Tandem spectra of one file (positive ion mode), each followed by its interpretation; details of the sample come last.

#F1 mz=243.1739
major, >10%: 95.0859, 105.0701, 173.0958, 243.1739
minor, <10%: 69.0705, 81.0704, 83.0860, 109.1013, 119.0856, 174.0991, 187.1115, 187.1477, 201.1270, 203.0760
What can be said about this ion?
Small ions: 119.0856 C9H11+, 105.0701 C8H9+, 95.0859 C7H11+. RT 49.5 min.

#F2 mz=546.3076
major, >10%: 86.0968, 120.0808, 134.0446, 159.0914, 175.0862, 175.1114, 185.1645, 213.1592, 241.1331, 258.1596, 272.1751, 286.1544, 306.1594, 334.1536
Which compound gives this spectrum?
Small ions: 159.0914 C10H11N2+, 120.0808 C8H10N+, 86.0968 C5H12N+. Commonly read as 159.0914 (tryptophan immonium), 120.0808 (phenylalanine immonium), 86.0968 (leucine or isoleucine immonium), though other structures fit. RT 49.6 min.

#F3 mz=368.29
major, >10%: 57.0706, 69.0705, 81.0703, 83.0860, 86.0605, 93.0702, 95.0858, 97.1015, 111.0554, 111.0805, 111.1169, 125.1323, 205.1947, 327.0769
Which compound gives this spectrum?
Small ions: 125.1323 C9H17+, 111.1169 C8H15+, 111.0805 C7H11O+, 111.0554 C5H7N2O+, 97.1015 C7H13+, 95.0858 C7H11+, 93.0702 C7H9+. RT 49.6 min.

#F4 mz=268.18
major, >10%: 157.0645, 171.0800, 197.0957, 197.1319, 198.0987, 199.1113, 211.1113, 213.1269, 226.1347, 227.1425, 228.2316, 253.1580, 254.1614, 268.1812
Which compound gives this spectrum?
Not annotated. RT 49.6 min.

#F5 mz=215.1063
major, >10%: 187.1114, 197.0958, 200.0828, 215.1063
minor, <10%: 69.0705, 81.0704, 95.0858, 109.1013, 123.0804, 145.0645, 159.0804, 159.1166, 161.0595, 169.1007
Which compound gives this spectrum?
Small ions: 169.1007 C13H13+, 159.1166 C12H15+, 123.0804 C8H11O+, 109.1013 C8H13+, 95.0858 C7H11+. RT 49.7 min.

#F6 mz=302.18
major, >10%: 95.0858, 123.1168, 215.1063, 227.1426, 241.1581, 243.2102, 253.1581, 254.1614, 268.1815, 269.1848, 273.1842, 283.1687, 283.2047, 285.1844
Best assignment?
Small ions: 123.1168 C9H15+, 95.0858 C7H11+. RT 49.7 min.

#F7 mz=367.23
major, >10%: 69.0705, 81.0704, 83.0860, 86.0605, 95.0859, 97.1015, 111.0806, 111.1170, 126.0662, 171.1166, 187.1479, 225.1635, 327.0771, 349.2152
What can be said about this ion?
Small ions: 126.0662 C5H8N3O+, 111.1170 C8H15+, 111.0806 C7H11O+, 97.1015 C7H13+, 95.0859 C7H11+. RT 49.8 min.

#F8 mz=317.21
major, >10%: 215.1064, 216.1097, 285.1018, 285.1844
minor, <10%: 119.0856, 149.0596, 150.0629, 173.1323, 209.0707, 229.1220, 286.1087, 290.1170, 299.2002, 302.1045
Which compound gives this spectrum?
Small ions: 173.1323 C13H17+, 119.0856 C9H11+. RT 49.8 min.

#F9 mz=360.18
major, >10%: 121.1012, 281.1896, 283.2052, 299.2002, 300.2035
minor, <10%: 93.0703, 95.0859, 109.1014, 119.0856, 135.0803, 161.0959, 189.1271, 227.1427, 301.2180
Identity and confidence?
Small ions: 135.0803 C9H11O+, 119.0856 C9H11+, 109.1014 C8H13+, 93.0703 C7H9+. RT 49.7 min.

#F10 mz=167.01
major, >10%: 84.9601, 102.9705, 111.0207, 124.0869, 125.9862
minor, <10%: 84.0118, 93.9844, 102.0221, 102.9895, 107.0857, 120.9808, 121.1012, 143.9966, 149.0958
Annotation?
Probably not a sample metabolite as such: calcium adduct ion, CaC3H8N2O2Na+. RT 49.5 min.

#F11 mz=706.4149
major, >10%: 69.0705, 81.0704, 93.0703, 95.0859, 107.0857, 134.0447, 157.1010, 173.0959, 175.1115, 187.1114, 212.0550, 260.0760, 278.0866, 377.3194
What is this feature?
Small ions: 157.1010 C12H13+, 107.0857 C8H11+, 95.0859 C7H11+, 93.0703 C7H9+. RT 49.8 min.

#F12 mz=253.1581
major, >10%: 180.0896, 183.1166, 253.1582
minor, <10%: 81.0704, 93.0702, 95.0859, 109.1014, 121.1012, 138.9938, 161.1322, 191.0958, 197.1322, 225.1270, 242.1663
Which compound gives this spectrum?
Small ions: 161.1322 C12H17+, 109.1014 C8H13+, 93.0702 C7H9+. RT 49.7 min.

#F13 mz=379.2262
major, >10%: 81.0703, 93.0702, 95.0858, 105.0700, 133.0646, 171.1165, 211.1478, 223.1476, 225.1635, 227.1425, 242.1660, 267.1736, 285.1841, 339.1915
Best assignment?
Small ions: 171.1165 C13H15+, 105.0700 C8H9+, 95.0858 C7H11+, 93.0702 C7H9+. RT 49.5 min.

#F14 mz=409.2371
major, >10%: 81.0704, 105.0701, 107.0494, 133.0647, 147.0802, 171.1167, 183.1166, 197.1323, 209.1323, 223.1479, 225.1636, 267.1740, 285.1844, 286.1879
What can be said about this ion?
Small ions: 171.1167 C13H15+, 107.0494 C7H7O+, 105.0701 C8H9+. RT 49.8 min.

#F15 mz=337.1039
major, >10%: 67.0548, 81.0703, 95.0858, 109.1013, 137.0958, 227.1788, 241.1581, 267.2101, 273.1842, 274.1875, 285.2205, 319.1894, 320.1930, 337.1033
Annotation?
Small ions: 137.0958 C9H13O+, 109.1013 C8H13+, 95.0858 C7H11+. RT 49.6 min.

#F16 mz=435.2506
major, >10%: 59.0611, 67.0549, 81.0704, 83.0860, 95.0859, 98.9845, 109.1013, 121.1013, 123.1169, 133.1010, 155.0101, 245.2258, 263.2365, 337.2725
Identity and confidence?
Small ions: 133.1010 C10H13+, 123.1169 C9H15+, 109.1013 C8H13+, 95.0859 C7H11+. RT 49.7 min.

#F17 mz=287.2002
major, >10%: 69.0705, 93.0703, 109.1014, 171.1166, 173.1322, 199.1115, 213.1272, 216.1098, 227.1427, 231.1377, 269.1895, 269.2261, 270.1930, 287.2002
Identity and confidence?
Small ions: 173.1322 C13H17+, 171.1166 C13H15+, 109.1014 C8H13+, 93.0703 C7H9+. RT 49.7 min.

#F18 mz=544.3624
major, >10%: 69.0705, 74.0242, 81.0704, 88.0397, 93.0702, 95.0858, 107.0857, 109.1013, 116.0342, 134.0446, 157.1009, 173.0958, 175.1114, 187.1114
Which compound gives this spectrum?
Small ions: 157.1009 C12H13+, 116.0342 C4H6NO3+, 109.1013 C8H13+, 107.0857 C8H11+, 95.0858 C7H11+, 93.0702 C7H9+, 88.0397 C3H6NO2+. RT 49.5 min.

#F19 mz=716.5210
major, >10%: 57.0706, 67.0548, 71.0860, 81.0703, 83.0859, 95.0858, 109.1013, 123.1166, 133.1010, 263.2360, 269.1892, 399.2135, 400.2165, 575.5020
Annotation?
Small ions: 133.1010 C10H13+, 123.1166 C9H15+, 109.1013 C8H13+, 95.0858 C7H11+. RT 49.5 min.

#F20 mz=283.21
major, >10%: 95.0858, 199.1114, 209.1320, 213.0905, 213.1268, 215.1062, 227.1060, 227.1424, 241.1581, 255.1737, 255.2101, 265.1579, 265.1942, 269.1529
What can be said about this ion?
Small ions: 95.0858 C7H11+. RT 49.6 min.

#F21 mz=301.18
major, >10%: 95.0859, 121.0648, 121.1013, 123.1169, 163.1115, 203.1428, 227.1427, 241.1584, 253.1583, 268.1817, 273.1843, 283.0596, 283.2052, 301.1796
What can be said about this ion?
Small ions: 163.1115 C11H15O+, 123.1169 C9H15+, 121.0648 C8H9O+, 95.0859 C7H11+. RT 49.8 min.

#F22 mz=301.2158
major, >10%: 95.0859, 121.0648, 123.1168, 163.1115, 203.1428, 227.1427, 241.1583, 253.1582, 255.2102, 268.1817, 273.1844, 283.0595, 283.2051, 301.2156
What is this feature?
Small ions: 163.1115 C11H15O+, 123.1168 C9H15+, 121.0648 C8H9O+, 95.0859 C7H11+. RT 49.8 min.

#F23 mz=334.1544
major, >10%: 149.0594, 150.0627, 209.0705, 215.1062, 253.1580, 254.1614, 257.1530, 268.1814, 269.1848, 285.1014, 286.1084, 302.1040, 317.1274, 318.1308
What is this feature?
Reads as metal adduct ion. RT 49.6 min.

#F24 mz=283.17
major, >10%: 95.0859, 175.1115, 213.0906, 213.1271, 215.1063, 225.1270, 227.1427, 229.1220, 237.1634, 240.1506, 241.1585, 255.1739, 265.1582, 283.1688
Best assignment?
Small ions: 95.0859 C7H11+. RT 49.5 min.

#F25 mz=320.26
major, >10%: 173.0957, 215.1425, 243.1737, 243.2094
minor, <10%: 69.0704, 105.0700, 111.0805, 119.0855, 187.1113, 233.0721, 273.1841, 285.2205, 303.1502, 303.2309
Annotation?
Small ions: 119.0855 C9H11+, 105.0700 C8H9+. RT 49.6 min.

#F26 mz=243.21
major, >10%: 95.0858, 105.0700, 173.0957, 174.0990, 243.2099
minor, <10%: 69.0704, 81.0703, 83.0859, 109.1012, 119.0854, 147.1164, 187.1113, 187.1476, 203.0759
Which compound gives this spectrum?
Small ions: 119.0854 C9H11+, 105.0700 C8H9+, 95.0858 C7H11+. RT 49.6 min.

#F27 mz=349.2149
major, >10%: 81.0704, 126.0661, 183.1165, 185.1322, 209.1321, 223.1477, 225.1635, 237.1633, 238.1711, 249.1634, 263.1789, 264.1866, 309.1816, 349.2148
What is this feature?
Small ions: 126.0661 C5H8N3O+. RT 49.8 min.

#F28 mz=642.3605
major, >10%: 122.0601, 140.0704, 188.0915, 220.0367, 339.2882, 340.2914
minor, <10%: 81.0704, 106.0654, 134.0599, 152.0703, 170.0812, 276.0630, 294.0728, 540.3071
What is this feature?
Small ions: 170.0812 C8H12NO3+, 152.0703 C8H10NO2+, 140.0704 C7H10NO2+, 122.0601 C7H8NO+, 106.0654 C7H8N+. RT 49.7 min.

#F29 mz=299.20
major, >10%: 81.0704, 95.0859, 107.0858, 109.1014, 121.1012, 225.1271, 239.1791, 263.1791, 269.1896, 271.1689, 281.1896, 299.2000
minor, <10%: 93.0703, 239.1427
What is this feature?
Small ions: 109.1014 C8H13+, 107.0858 C8H11+, 95.0859 C7H11+. RT 49.8 min.

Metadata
Source: Aspergillus wentii
Acquired on: Q Exactive
Project: FAC-MS A terreus
Tags: FAC-MS
Accession: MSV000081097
